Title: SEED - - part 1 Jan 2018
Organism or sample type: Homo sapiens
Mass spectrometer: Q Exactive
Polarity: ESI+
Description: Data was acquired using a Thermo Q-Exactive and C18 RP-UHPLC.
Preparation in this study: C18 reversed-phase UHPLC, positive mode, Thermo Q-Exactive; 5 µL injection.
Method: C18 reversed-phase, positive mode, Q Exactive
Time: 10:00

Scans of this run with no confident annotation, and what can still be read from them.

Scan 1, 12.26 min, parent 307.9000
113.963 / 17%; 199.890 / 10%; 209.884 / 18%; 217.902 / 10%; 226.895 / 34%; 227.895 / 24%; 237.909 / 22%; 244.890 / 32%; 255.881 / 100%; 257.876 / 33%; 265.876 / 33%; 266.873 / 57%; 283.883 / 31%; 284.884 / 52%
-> Reads as inorganic or metal-containing ion. Estimated probability 0.80.

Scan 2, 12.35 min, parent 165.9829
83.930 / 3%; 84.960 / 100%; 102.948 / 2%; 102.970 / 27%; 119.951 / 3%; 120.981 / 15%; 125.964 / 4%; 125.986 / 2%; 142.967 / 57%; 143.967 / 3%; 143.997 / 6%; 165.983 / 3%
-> Reads as inorganic or metal-containing ion. Estimated probability 0.80.

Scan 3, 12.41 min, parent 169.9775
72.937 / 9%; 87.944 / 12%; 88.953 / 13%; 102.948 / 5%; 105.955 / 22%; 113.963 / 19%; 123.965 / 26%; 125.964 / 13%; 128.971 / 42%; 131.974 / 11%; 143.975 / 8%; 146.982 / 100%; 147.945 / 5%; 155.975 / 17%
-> Reads as inorganic or metal-containing ion. Estimated probability 0.80.

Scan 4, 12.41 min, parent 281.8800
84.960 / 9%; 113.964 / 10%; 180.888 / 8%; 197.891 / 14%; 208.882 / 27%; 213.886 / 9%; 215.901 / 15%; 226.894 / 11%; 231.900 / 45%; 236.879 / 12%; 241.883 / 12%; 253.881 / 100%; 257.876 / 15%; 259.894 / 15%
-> Reads as inorganic or metal-containing ion. Estimated probability 0.80.

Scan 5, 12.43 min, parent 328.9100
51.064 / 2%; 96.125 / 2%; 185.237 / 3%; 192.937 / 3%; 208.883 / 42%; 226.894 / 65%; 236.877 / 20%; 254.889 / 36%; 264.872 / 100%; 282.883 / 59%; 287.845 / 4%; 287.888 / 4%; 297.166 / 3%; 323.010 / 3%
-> Reads as inorganic or metal-containing ion. Estimated probability 0.80.
